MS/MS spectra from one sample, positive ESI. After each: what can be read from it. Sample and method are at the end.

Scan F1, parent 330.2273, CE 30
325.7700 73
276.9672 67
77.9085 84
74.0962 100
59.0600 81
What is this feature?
The ion is C17H32NO5+. A better scan would help confirm this. Some main peaks are unassigned, so the spectrum may be mixed. The spectrum may be mixed. Observed at 26.8 min.

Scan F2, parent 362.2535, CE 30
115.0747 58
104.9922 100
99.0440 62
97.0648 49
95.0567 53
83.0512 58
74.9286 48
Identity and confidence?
The ion is C18H36NO6+. A better scan would help confirm this. The spectrum may be mixed. Observed at 26.7 min.

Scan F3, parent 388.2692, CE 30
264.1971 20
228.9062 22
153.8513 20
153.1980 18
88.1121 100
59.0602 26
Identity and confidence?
Tentative composition C20H38NO6+. A better scan would help confirm this. Some main peaks are unassigned, so the spectrum may be mixed. The spectrum may be mixed. Observed at 26.7 min.

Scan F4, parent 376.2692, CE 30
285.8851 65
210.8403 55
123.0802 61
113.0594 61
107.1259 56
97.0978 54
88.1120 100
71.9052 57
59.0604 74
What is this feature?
Tentative composition C19H38NO6+. A better scan would help confirm this. Some main peaks are unassigned, so the spectrum may be mixed. The spectrum may be mixed. Observed at 26.7 min.

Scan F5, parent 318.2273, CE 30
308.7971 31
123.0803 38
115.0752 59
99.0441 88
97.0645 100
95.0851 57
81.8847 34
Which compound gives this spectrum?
Tentative composition C16H32NO5+. Estimated probability 0.72. The spectrum may be mixed. Observed at 26.8 min.
Peak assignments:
- 95.0851: C7H11+
- 97.0645: C6H9O+
- 99.0441: C5H7O2+
- 115.0752: C6H11O2+
- 123.0803: C8H11O+

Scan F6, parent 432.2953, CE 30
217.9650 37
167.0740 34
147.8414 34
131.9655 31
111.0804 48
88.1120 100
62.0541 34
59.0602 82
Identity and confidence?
Tentative composition C22H42NO7+. A better scan would help confirm this. Some main peaks are unassigned, so the spectrum may be mixed. The spectrum may be mixed. Observed at 26.7 min.

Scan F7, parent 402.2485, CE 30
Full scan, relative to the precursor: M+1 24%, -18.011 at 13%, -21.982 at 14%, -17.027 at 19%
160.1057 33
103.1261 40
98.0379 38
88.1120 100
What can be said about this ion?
Tentative composition C20H36NO7+. This ion alone may not settle the call. Some main peaks are unassigned, so the spectrum may be mixed. Observed at 26.8 min.

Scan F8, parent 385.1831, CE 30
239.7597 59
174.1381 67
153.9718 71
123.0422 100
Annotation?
Ion C17H30NaO8+, likely [M+Na]+ of C17H30O8; structure open. This ion alone may not settle the call. Estimated probability 0.87. The spectrum may be mixed. Observed at 26.7 min.
Peak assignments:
- 123.0422: C5H8NaO2+

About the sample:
Source: Caenorhabditis elegans
MS platform: Thermo Orbitrap ID-X Tribrid
This injection: medium: NGM plates with OP50, 51 mM NaCl; genotype: wild type; method: positive mode lipidomics, C18; time: day 1 adult; material: whole worms (day 1 adults); sample source: C.Elegans tissue
Project: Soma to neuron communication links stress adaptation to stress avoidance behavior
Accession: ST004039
